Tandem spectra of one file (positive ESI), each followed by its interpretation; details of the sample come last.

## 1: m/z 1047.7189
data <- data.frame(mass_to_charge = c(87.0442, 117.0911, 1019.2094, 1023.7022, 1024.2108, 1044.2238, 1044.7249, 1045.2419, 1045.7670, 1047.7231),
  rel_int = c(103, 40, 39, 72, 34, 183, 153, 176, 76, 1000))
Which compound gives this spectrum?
Fragments with one fitting formula: 117.0911 C6H13O2+, 87.0442 C4H7O2+. RT = 10.4 min

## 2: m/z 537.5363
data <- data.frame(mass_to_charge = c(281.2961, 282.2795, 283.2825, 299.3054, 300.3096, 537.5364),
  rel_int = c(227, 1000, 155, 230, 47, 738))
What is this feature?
[M+H]+ of C34H68N2O2; a weak lead is N-[2-(hexadecanoylamino)ethyl]hexadecanamide, CCCCCCCCCCCCCCCC(=O)NCCNC(=O)CCCCCCCCCCCCCCC or something close to it. Likely class: Fatty Acyls. RT = 10.4 min.
Structure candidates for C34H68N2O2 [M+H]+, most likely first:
  N-[2-(hexadecanoylamino)ethyl]hexadecanamide, CCCCCCCCCCCCCCCC(=O)NCCNC(=O)CCCCCCCCCCCCCCC, p=0.68
  other, p=0.32
Peak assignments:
  537.5364 C34H69N2O2+ (precursor)
  299.3054 C18H39N2O+
  282.2795 C18H36NO+
  281.2961 C18H37N2+

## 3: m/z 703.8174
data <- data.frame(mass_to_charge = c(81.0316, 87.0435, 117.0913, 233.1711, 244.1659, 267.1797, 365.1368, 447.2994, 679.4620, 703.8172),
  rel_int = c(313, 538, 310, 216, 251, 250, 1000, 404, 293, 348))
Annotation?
Fragments with one fitting formula: 117.0913 C6H13O2+, 87.0435 C4H7O2+. RT = 10.5 min

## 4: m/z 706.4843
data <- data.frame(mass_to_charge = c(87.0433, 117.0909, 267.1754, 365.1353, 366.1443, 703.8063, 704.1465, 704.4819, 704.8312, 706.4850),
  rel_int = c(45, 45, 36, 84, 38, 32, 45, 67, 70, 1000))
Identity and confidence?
Fragments with one fitting formula: 87.0433 C4H7O2+. RT = 10.5 min

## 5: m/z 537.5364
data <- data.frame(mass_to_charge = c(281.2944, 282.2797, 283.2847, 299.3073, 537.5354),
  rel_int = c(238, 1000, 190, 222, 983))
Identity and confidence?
[M+H]+ of C34H68N2O2; a weak lead is N-[2-(hexadecanoylamino)ethyl]hexadecanamide, CCCCCCCCCCCCCCCC(=O)NCCNC(=O)CCCCCCCCCCCCCCC or something close to it. Likely class: Fatty Acyls. RT = 10.5 min.
Structure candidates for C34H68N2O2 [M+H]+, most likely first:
  N-[2-(hexadecanoylamino)ethyl]hexadecanamide, CCCCCCCCCCCCCCCC(=O)NCCNC(=O)CCCCCCCCCCCCCCC, p=0.68
  other, p=0.32
Peak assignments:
  537.5354 C34H69N2O2+ (precursor)
  282.2797 C18H36NO+
  281.2944 C18H37N2+

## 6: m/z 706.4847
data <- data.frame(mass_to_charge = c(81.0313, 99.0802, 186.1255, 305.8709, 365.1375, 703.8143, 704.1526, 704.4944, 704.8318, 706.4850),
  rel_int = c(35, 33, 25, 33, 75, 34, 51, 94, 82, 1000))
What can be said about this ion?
No annotation. RT = 10.5 min

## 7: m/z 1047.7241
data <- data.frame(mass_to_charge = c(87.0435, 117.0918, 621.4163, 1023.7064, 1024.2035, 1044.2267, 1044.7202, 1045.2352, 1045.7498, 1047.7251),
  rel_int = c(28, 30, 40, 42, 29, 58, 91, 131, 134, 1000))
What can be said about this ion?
Fragments with one fitting formula: 117.0918 C6H13O2+, 87.0435 C4H7O2+. RT = 10.5 min

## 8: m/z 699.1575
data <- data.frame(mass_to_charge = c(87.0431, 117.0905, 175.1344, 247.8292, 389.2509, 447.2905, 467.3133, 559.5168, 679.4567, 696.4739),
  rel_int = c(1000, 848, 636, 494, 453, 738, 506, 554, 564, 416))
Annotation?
Fragments with one fitting formula: 87.0431 C4H7O2+. RT = 10.5 min

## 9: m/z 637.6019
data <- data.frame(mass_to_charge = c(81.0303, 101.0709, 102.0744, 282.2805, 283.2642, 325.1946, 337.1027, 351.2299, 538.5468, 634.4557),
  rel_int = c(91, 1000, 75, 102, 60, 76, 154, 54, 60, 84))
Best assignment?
Reads as inorganic or metal-containing ion. A better scan would help confirm this. RT = 10.5 min

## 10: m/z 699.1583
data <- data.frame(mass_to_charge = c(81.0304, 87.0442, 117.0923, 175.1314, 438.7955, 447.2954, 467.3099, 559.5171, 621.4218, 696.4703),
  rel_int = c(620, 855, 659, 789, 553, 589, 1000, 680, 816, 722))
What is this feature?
Fragments with one fitting formula: 87.0442 C4H7O2+. RT = 10.5 min

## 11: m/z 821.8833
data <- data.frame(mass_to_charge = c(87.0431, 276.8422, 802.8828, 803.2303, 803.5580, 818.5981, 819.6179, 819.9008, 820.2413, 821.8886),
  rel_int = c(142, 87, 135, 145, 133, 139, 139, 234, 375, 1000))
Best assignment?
Fragments with one fitting formula: 87.0431 C4H7O2+. RT = 10.6 min

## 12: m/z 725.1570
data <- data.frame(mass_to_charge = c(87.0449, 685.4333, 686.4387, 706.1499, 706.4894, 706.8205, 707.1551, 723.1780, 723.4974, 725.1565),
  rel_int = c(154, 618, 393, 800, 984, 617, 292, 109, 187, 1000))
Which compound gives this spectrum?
Fragments with one fitting formula: 87.0449 C4H7O2+. RT = 10.6 min

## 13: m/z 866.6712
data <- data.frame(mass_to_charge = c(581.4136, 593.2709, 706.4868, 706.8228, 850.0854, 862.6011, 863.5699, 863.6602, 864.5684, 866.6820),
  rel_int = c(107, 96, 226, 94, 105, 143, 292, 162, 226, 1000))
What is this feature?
Best ion formula, uncertain: C48H93NNaO10+. Another ion of the same compound would help confirm this. RT = 10.6 min

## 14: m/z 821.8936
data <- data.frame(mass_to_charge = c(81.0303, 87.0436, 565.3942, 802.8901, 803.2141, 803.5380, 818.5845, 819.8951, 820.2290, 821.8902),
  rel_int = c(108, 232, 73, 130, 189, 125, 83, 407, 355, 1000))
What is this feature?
Fragments with one fitting formula: 87.0436 C4H7O2+. RT = 10.6 min

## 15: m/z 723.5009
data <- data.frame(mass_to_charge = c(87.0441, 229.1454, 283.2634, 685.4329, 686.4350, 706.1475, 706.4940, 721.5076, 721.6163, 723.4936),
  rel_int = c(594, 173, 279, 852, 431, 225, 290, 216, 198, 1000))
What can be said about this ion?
Fragments with one fitting formula: 87.0441 C4H7O2+. RT = 10.7 min

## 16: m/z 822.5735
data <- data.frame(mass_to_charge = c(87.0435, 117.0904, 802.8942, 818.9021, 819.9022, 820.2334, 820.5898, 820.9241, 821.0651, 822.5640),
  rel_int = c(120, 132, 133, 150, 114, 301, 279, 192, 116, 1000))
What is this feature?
Fragments with one fitting formula: 87.0435 C4H7O2+. RT = 10.7 min

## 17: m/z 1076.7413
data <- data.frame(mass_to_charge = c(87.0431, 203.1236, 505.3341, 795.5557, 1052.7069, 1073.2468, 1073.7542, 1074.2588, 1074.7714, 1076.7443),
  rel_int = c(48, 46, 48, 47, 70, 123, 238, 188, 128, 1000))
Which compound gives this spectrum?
Fragments with one fitting formula: 87.0431 C4H7O2+. RT = 10.8 min

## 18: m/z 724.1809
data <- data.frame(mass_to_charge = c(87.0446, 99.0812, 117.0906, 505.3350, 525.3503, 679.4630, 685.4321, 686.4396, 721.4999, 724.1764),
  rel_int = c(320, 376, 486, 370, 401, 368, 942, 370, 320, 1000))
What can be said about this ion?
Fragments with one fitting formula: 99.0812 C6H11O+, 87.0446 C4H7O2+. RT = 10.8 min

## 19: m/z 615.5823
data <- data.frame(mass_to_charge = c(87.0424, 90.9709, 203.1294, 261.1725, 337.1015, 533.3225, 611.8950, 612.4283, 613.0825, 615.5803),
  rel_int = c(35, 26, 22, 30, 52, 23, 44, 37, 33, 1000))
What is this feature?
Best ion formula, uncertain: C38H76N2NaO2+. Another ion of the same compound would help confirm this. RT = 10.8 min

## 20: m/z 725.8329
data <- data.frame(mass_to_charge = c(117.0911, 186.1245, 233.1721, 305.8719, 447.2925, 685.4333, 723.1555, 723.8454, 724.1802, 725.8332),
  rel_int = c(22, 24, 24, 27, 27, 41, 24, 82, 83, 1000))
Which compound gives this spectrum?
Fragments with one fitting formula: 117.0911 C6H13O2+. RT = 10.8 min

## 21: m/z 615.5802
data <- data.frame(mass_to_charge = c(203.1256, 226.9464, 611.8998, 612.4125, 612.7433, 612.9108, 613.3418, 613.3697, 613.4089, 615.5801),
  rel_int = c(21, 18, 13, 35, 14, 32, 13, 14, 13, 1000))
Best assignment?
Best ion formula, uncertain: C38H76N2NaO2+. Another ion of the same compound would help confirm this. RT = 10.8 min

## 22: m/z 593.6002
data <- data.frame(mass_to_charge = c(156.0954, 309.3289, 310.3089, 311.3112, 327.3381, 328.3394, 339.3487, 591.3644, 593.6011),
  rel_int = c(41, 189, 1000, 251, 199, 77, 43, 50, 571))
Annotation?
[M+H]+ of C38H76N2O2; a weak lead is CCCCCCCCCCCCCCCCCC(=O)NCCNC(=O)CCCCCCCCCCCCCCCCC or something close to it. A better scan would help confirm this. RT = 10.9 min.
Structure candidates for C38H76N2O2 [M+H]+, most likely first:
  CCCCCCCCCCCCCCCCCC(=O)NCCNC(=O)CCCCCCCCCCCCCCCCC, p=0.66
  CC(C)CCCCCCCCCCCCCCC(=O)NCCNC(=O)CCCCCCCCCCCCCCC(C)C, p=0.06
  other, p=0.28
Peak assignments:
  593.6011 C38H77N2O2+ (precursor)
  327.3381 C20H43N2O+
  310.3089 C20H40NO+

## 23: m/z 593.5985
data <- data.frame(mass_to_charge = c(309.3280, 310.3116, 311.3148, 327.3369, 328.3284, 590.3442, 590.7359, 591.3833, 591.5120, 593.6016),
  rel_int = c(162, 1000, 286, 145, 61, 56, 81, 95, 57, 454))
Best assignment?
[M+H]+ of C38H76N2O2; a weak lead is CCCCCCCCCCCCCCCCCC(=O)NCCNC(=O)CCCCCCCCCCCCCCCCC or something close to it. Likely class: Fatty Acyls. RT = 10.9 min.
Structure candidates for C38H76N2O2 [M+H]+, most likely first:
  CCCCCCCCCCCCCCCCCC(=O)NCCNC(=O)CCCCCCCCCCCCCCCCC, p=0.69
  CC(C)CCCCCCCCCCCCCCC(=O)NCCNC(=O)CCCCCCCCCCCCCCC(C)C, p=0.04
  other, p=0.27
Peak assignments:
  593.6016 C38H77N2O2+ (precursor)
  327.3369 C20H43N2O+
  310.3116 C20H40NO+

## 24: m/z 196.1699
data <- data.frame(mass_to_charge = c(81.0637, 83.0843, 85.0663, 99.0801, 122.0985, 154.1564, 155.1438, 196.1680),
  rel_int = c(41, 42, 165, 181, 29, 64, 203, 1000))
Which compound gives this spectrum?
Ion formula C12H22NO+; adduct and structure open. A better scan would help confirm this. RT = 11.0 min.
Peak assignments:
  196.1680 C12H22NO+ (precursor)
  155.1438 C10H19O+ (C2H3N lost)
  99.0801 C6H11O+ (C6H11N lost)

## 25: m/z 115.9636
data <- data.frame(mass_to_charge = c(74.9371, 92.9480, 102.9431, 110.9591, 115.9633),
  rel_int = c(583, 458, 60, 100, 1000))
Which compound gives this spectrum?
Reads as inorganic or metal-containing ion. RT = 11.1 min

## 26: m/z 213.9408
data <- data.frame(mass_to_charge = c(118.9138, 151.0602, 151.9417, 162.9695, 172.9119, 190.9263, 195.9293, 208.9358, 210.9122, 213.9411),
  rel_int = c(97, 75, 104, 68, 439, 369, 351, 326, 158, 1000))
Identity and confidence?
Reads as inorganic or metal-containing ion. RT = 11.1 min

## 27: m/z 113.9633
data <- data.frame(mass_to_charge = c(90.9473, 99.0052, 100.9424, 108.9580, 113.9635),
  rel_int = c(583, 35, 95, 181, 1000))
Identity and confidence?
Reads as inorganic or metal-containing ion. RT = 11.1 min

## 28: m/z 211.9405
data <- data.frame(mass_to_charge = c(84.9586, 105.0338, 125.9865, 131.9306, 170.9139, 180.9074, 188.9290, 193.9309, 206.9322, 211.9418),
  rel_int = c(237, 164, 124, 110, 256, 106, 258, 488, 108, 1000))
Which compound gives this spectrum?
Reads as inorganic or metal-containing ion. RT = 11.1 min

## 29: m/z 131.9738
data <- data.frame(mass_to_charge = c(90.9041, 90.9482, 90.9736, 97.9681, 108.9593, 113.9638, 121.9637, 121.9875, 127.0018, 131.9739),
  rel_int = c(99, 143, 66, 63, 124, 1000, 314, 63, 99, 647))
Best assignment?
Reads as inorganic or metal-containing ion. RT = 11.1 min

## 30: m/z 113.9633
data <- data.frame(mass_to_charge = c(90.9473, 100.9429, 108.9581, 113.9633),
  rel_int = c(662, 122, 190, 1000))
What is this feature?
Reads as inorganic or metal-containing ion. RT = 11.1 min

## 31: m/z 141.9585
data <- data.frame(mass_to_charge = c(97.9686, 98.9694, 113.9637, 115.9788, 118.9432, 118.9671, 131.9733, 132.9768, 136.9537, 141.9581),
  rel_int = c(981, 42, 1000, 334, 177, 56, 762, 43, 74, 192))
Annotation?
Reads as inorganic or metal-containing ion. RT = 11.1 min

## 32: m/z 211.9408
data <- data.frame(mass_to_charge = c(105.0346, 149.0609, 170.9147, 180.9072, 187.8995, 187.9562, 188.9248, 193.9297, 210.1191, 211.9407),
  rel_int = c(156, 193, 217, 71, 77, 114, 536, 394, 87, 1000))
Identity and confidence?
Reads as inorganic or metal-containing ion. RT = 11.1 min

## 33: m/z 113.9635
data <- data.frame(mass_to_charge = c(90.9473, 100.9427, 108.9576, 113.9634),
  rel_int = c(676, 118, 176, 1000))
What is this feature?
Probably not a sample metabolite as such: iron adduct ion, FeC2H4NO+. RT = 11.1 min

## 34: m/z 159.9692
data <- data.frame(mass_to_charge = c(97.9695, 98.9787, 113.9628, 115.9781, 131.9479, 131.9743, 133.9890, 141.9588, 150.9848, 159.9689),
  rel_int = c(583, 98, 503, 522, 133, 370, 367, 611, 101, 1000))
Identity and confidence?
Reads as inorganic or metal-containing ion. RT = 11.2 min

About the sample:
Sample origin: Homo sapiens
Acquired on: maXis
Material: feces
Data set: Danone fermentation study
Tags: fecal, fermentation, fermented foods
MassIVE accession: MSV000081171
